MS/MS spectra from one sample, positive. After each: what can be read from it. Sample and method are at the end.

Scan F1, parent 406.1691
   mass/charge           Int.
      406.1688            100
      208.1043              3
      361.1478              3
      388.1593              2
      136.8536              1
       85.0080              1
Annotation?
Best ion formula, uncertain: C16H25N5NaO6+. This ion alone may not settle the call. Retention 462 s. Energy setting: 35.

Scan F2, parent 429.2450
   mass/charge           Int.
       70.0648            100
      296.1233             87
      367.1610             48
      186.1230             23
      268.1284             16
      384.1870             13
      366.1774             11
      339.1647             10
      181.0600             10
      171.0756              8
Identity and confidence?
Precursor loses C2H7N to 384.1870. Retention 462 s. Energy setting: 35.

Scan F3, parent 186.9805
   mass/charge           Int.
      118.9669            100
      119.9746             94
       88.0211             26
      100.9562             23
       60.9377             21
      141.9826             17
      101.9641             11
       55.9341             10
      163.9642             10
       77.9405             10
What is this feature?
Likely inorganic or metal-containing ion. (p = 0.80). Retention 463 s. Energy setting: 35.

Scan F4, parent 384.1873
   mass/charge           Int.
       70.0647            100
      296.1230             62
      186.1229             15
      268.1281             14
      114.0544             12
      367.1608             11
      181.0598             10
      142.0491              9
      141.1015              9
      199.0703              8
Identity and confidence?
Ion C16H26N5O6+, likely [M+H]+ of C16H25N5O6; structure open. (p = 0.82). Retention 464 s. Energy setting: 35.
Possible structures for C16H25N5O6 [M+H]+ (probability): CC(NC(=O)C1CCCN1C(=O)CNC(=O)C1CC(O)CN1C=O)C(N)=O (in silico): 19% | something else: 81%
Peaks: 70.0647 = C4H8N+ | 114.0544 = C5H8NO2+ | 141.1015 = C7H13N2O+ | 142.0491 = C6H8NO3+ | 181.0598 = C8H9N2O3+ | 186.1229 = C8H16N3O2+ | 199.0703 = C8H11N2O4+ | 268.1281 = C12H18N3O4+ | 296.1230 = C13H18N3O5+ loss of C3H8N2O

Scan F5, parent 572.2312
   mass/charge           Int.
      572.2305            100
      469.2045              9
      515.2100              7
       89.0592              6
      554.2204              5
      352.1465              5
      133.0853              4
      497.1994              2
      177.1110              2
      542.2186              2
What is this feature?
Ion C25H35N5NaO9+, likely [M+Na]+ of C25H35N5O9; structure open. Likely class: Polypeptides. (p = 0.88). Retention 464 s. Energy setting: 35.
Peaks: 89.0592 = C4H9O2+ | 133.0853 = C6H13O3+ | 352.1465 = C14H23N3NaO6+ | 469.2045 = C22H30N4NaO6+ | 497.1994 = C23H30N4NaO7+ loss of C2H5NO2 | 542.2186 = C24H33N5NaO8+ loss of CH2O | 554.2204 = C25H33N5NaO8+ loss of H2O | 572.2305 = C25H35N5NaO9+ precursor

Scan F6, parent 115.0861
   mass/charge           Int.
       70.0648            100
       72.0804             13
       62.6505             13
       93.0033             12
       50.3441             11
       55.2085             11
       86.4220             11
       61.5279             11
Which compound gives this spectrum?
Ion C5H11N2O+, likely [M+H]+ of C5H10N2O; structure open. Likely class: Carboxylic acids and derivatives. (p = 0.83). Retention 465 s. Energy setting: 35.
Possible structures for C5H10N2O [M+H]+ (probability): prolinamide, NC(=O)C1CCCN1: 28% | 3-aminopiperidin-2-one, NC1CCCNC1=O: 3% | something else: 69%
Peaks: 70.0648 = C4H8N+ loss of CH3NO | 72.0804 = C4H10N+ loss of HNCO

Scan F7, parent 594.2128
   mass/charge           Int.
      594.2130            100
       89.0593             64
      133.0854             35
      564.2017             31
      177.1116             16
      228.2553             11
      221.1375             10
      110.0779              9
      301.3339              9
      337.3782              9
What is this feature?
Precursor loses CH2O to 564.2017. The spectrum may be mixed. Retention 465 s. Energy setting: 35.

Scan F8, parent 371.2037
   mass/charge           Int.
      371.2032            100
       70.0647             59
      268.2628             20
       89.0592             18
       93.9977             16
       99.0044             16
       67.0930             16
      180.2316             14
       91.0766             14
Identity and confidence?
No annotation. Retention 465 s. Energy setting: 35.

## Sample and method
Species: Homo sapiens
Mass spectrometer: Obitrap ID-X Tribrid
Study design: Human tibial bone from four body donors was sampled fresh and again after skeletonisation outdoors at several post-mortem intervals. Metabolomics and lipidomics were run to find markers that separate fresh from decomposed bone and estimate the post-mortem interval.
Sample metadata: clinical group: deceased body donor; material: tibial bone; method: HILIC, positive ESI, metabolomics; time: 2-10 days (fresh, pre-placement); decomposition stage: Fresh
Dataset: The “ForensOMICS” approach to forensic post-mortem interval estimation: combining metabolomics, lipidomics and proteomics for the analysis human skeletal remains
